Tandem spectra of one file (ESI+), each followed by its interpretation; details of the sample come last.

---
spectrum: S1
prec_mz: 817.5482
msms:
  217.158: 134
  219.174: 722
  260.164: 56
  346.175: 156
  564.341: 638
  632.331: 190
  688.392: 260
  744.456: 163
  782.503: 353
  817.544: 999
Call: Ion C48H73N4O7+, likely [M+NH4]+ of C48H69N3O7; structure open. Likely class: Benzene and substituted derivatives. Estimated probability 0.74. Observed at 323 s.
Ranked candidates for C48H69N3O7 [M+NH4]+: CC(C)(C)c1cc(Cn2c(=O)n(Cc3cc(C(C)(C)C)c(O)c(C(C)(C)C)c3)c(=O)n(C(O)c3cc(C(C)(C)C)c(O)c(C(C)(C)C)c3)c2=O)cc(C(C)(C)C)c1O (in silico): 12% | CC(C)(C)c1cc(Cn2c(=O)n(Cc3cc(C(C)(C)C)c(O)c(C(C)(C)C)c3)c(=O)n(Cc3cc(C(C)(C)C)c(O)c(C(C)(C)CO)c3)c2=O)cc(C(C)(C)C)c1O (in silico): 4% | something else: 84%
Peak assignments: 217.158 = C15H21O+ | 219.174 = C15H23O+ | 260.164 = C16H22NO2+ | 346.175 = C18H24N3O4+ | 564.341 = C33H46N3O5+ | 632.331 = C36H46N3O7+ | 688.392 = C40H54N3O7+ | 744.456 = C44H62N3O7+ (loss of C4H11N) | 817.544 = precursor

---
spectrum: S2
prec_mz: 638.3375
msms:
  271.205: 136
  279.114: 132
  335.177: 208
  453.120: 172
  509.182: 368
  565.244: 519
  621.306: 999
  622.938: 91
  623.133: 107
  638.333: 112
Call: Tentative composition C33H54NO7P2+. This ion alone may not settle the call. Observed at 289 s.

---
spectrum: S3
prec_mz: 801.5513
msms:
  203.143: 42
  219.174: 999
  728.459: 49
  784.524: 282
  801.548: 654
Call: Tentatively Irganox 3114, CC(C)(C)c1cc(Cn2c(=O)n(Cc3cc(C(C)(C)C)c(O)c(C(C)(C)C)c3)c(=O)n(Cc3cc(C(C)(C)C)c(O)c(C(C)(C)C)c3)c2=O)cc(C(C)(C)C)c1O (C48H69N3O6, [M+NH4]+). Likely class: Benzene and substituted derivatives. Estimated probability 0.66. Observed at 339 s.
Ranked candidates for C48H69N3O6 [M+NH4]+: Irganox 3114, CC(C)(C)c1cc(Cn2c(=O)n(Cc3cc(C(C)(C)C)c(O)c(C(C)(C)C)c3)c(=O)n(Cc3cc(C(C)(C)C)c(O)c(C(C)(C)C)c3)c2=O)cc(C(C)(C)C)c1O: 66% | something else: 34%
Peak assignments: 203.143 = C14H19O+ | 219.174 = C15H23O+ | 784.524 = C48H70N3O6+ (loss of NH3) | 801.548 = precursor

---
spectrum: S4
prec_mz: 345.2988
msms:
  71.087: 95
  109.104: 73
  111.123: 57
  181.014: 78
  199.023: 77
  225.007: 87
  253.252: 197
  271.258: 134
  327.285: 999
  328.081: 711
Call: Tentative composition C20H41O4+. This scan alone may not settle the call. Observed at 200 s.

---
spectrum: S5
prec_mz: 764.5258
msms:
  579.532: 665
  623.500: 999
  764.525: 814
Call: Ion formula C43H75NO8P+; adduct and structure open. Observed at 379 s.

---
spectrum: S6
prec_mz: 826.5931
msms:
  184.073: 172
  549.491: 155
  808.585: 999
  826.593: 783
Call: Ion C46H85NO9P+, likely [M+H]+ of C46H84NO9P; structure open. Estimated probability 0.75. Observed at 308 s.
Peak assignments: 184.073 = C5H15NO4P+ | 808.585 = C46H83NO8P+ (loss of H2O) | 826.593 = precursor

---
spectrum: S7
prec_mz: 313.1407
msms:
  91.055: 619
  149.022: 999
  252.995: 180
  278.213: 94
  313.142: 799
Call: Tentative composition C19H21O4+. This scan alone may not settle the call. Observed at 526 s.

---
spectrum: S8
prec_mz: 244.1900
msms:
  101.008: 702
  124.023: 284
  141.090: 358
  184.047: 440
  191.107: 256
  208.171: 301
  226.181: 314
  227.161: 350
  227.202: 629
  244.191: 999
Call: Ion formula C13H26NO3+; adduct and structure open. Some main peaks are unassigned, so the spectrum may be mixed. Observed at 187 s.

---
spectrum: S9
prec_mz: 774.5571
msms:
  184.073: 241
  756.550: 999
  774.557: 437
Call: Tentatively the lipid PC 34:2;O (C42H80NO9P, [M+H]+). This scan alone may not settle the call. Estimated probability 0.68. Observed at 248 s.
Peak assignments: 184.073 = C5H15NO4P+ | 756.550 = C42H79NO8P+ (loss of H2O) | 774.557 = precursor

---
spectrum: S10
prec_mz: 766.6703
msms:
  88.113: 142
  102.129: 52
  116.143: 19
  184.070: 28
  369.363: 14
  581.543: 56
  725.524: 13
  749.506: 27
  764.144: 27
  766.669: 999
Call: Low-mass fragments fit 116.143 C7H18N+, 102.129 C6H16N+, 88.113 C5H14N+. Observed at 533 s.

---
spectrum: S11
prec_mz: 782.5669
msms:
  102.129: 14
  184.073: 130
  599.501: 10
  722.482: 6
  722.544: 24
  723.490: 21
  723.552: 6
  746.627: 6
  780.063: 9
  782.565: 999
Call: Tentatively the lipid PC 36:4 (C44H80NO8P, [M+H]+). Estimated probability 0.56. Observed at 515 s.
Peak assignments: 102.129 = C6H16N+ | 184.073 = C5H15NO4P+ | 599.501 = C39H67O4+ | 722.544 = C42H77NO6P+ (loss of C2H4O2) | 782.565 = precursor

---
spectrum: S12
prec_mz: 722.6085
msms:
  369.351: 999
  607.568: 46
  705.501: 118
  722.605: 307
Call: Probably CE 20:4;O2, C47H76O4, as [M+NH4]+. Estimated probability 0.86. Observed at 527 s.
Peak assignments: 369.351 = C27H45+ | 607.568 = C39H75O4+ | 722.605 = precursor

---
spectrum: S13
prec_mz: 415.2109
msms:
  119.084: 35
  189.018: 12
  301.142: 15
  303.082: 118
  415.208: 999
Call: Tentative composition C22H32NaO6+. This scan alone may not settle the call. Observed at 195 s.

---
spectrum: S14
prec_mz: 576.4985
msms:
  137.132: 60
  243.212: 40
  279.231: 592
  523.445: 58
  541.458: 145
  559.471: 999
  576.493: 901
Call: Candidate ion formulas, none certain: C36H66NO4+, score 0.89. The first would be C36H62O4 as [M+NH4]+. Assuming C36H66NO4+: peaks explained: 559.471 C36H63O4+, 279.231 C18H31O2+, 243.212 C18H27+, 137.132 C10H17+. Observed at 247 s.

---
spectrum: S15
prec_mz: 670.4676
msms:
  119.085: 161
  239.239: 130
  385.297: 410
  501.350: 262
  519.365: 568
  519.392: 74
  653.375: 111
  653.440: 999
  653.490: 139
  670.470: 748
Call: Low-mass fragments fit 119.085 C9H11+. Observed at 310 s.

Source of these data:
Run details: run type: pooled QC; method: reversed phase LC-QTOF
Dataset: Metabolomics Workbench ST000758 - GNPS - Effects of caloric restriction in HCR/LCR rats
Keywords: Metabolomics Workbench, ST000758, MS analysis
